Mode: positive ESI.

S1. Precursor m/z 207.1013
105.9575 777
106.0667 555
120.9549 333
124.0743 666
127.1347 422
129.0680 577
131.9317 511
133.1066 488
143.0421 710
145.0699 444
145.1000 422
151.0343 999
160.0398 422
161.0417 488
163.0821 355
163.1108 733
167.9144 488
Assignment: Best ion formula, uncertain: C12H15O3+. Possibly formed in the source. Some main peaks are unassigned, so the spectrum may be mixed. Eluted at 226 s. CE 15.

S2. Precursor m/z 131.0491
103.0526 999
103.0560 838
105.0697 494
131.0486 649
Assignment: The ion is C9H7O+. A better scan would help confirm this. Eluted at 232 s. CE 15.

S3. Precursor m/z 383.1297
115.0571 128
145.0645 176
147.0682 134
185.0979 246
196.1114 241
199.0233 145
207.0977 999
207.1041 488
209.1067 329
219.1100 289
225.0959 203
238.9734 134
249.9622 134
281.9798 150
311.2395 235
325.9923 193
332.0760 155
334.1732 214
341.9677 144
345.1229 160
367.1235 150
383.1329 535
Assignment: Best ion formula, uncertain: C16H24NaO9+. A better scan would help confirm this. Some main peaks are unassigned, so the spectrum may be mixed. Eluted at 228 s. CE 15.

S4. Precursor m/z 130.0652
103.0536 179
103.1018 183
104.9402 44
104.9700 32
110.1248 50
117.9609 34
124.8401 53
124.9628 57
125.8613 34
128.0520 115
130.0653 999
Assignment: Best ion formula, uncertain: C9H8N+. Eluted at 224 s. CE 15.

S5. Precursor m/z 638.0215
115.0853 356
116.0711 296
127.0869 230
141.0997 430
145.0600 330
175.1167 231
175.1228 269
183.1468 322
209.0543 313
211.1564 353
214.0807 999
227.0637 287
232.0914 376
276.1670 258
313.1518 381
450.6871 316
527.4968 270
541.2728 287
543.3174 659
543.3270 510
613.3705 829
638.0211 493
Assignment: Fragments with one fitting formula: 145.0600 C5H9N2O3+, 116.0711 C5H10NO2+, 115.0853 C5H11N2O+. Formula: undetermined. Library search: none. The spectrum may be mixed. Eluted at 244 s. CE 15.

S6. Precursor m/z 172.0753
101.0385 281 C8H5+
102.9185 116
107.0853 107
112.9593 107
118.0583 154
119.0841 199
126.0494 102
128.0470 102
128.0617 112
130.0647 999 C9H8N+
134.0159 165
134.9654 175
144.0779 73
145.0646 107 C10H9O+
147.1165 107
154.0623 71
154.0659 193 C11H8N+
172.0752 118 precursor
Assignment: C11H10NO+; most likely C11H9NO as [M+H]+. No structure assigned. A better scan would help confirm this. Confidence 0.73. Eluted at 224 s. CE 15.

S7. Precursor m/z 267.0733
115.0547 474 C9H7+
116.0569 101
131.0848 29
132.9048 30
142.0652 89 C10H8N+
143.0462 30
143.0697 77
145.0885 27
150.9122 26
170.0599 999 C11H8NO+
171.0622 120
175.9384 21
225.9930 24
226.8615 25
Assignment: Best ion formula, uncertain: C13H12N2NaO3+. A better scan would help confirm this. Confidence 0.76. Eluted at 217 s. CE 15.
Chance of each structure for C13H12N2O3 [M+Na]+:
  2-[3-(1H-indol-2-yl)prop-2-enoylamino]acetic acid, O=C(O)CNC(=O)C=Cc1cc2ccccc2[nH]1, p=0.11
  Indolyl-3-acryloylglycine, O=C(O)CNC(=O)C=Cc1c[nH]c2ccccc12, p=0.04
  none of these, p=0.85

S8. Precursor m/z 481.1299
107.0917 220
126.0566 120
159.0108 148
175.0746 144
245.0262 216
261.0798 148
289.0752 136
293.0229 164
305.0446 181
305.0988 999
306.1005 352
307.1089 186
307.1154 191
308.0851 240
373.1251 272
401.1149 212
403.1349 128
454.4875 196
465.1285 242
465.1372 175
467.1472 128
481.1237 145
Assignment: Neutral losses: C6H8O6 to 305.0988. Formula: undetermined. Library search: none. Eluted at 230 s. CE 15.

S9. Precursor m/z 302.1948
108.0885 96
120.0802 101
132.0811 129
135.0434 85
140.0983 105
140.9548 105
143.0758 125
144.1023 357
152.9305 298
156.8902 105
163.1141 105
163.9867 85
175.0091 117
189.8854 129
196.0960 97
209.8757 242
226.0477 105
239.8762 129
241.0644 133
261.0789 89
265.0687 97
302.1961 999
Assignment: Best ion formula, uncertain: C15H28NO5+. This ion alone may not settle the call. Some main peaks are unassigned, so the spectrum may be mixed. Eluted at 222 s. CE 15.

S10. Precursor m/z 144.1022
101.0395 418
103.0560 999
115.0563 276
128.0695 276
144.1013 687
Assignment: Best ion formula, uncertain: C7H14NO2+. Some main peaks are unassigned, so the spectrum may be mixed. The spectrum may be mixed. Eluted at 231 s. CE 15.

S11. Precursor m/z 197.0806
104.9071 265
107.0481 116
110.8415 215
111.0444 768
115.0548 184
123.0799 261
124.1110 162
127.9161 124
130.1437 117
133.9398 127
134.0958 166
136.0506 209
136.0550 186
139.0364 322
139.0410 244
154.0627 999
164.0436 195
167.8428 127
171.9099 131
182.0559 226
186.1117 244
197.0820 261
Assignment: The ion is C10H13O4+. Some main peaks are unassigned, so the spectrum may be mixed. Eluted at 248 s. CE 15.

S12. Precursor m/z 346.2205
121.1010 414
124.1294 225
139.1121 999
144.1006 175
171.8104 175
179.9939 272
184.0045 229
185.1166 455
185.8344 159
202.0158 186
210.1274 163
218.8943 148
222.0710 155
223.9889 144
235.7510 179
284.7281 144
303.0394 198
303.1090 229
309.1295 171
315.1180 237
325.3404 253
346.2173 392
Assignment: Ranked ion formulas (unconfirmed): C17H32NO6+, score 0.18. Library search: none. Eluted at 207 s. CE 15.

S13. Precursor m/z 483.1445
263.1229 27
289.1001 42
307.1135 999 C14H20NaO6+
308.1171 170
483.1450 27 precursor
Assignment: Best ion formula, uncertain: C20H28NaO12+. Confidence 0.76. Eluted at 223 s. CE 15.

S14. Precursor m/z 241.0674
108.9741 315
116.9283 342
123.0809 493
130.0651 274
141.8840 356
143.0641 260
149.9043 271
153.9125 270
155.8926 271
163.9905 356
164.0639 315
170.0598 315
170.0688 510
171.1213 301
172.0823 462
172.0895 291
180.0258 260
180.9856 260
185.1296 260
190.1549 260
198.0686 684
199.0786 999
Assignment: Formula: undetermined. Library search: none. Eluted at 234 s. CE 15.

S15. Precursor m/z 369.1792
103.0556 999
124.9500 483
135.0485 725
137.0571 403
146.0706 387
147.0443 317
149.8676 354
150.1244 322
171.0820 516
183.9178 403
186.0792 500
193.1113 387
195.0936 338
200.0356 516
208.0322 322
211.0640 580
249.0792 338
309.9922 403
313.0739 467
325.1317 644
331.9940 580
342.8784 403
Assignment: Best ion formula, uncertain: C21H25N2O4+. A better scan would help confirm this. Some main peaks are unassigned, so the spectrum may be mixed. Eluted at 229 s. CE 15.

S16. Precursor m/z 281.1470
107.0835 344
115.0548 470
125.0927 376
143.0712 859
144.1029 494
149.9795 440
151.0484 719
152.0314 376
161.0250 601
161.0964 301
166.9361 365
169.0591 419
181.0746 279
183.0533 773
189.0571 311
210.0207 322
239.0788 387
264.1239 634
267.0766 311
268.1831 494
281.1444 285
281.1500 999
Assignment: Best ion formula, uncertain: C12H22N2NaO4+. This ion alone may not settle the call. Eluted at 214 s. CE 15.

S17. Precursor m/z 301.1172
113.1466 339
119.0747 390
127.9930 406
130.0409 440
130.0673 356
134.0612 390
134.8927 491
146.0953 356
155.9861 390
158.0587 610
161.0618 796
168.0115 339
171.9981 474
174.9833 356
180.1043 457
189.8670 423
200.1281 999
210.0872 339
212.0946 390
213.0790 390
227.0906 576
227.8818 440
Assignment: Best ion formula, uncertain: C16H17N2O4+. A better scan would help confirm this. Some main peaks are unassigned, so the spectrum may be mixed. Eluted at 245 s. CE 15.

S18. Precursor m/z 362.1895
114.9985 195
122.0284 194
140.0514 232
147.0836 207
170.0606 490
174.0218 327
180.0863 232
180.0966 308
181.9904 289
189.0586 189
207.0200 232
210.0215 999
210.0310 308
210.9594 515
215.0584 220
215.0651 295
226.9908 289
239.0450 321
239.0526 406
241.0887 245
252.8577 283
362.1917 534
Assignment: Formula: undetermined. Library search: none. Eluted at 216 s. CE 15.

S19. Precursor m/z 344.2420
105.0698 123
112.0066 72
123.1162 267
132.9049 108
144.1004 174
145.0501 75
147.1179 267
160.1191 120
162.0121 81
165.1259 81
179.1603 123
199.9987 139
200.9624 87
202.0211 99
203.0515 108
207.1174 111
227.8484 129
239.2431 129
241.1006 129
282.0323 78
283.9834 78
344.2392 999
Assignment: Fragments with one fitting formula: 147.1179 C11H15+, 105.0698 C8H9+. Formula: undetermined. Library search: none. Eluted at 221 s. CE 15.

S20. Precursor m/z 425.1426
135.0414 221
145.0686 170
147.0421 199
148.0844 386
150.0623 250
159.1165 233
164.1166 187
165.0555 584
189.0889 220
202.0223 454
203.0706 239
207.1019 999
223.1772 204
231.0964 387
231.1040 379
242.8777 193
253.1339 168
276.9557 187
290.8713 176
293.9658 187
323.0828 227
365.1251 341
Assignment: Best ion formula, uncertain: C20H25O10+. A better scan would help confirm this. Some main peaks are unassigned, so the spectrum may be mixed. Eluted at 234 s. CE 15.

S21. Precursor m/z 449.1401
147.0423 72 C7H8NaO2+
148.0438 55
153.0183 170 C7H5O4+
154.0203 70
181.0103 119 C6H6NaO5+
191.0345 51 C10H7O4+
246.9274 67
273.0742 259
273.1086 999 C14H18NaO4+
274.0799 64
274.1127 215
274.1422 102
300.0375 66
310.8155 49
313.0675 60 C15H14NaO6+
320.7442 51
322.9102 52
369.9945 51
379.1082 54
446.4614 55
449.1386 350 precursor
449.1463 230 precursor
Assignment: C20H26NaO10+; most likely C20H26O10 as [M+Na]+. No structure assigned. A better scan would help confirm this. Confidence 0.74. Eluted at 232 s. CE 15.

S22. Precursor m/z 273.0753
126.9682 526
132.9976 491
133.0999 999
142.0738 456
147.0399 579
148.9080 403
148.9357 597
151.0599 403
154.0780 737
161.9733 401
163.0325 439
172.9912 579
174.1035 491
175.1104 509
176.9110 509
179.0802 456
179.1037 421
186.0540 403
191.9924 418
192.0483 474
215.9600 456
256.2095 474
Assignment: The ion is C15H13O5+. A better scan would help confirm this. Some main peaks are unassigned, so the spectrum may be mixed. Eluted at 242 s. CE 15.

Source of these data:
Mass spectrometer: Waters SYNAPT G2-S
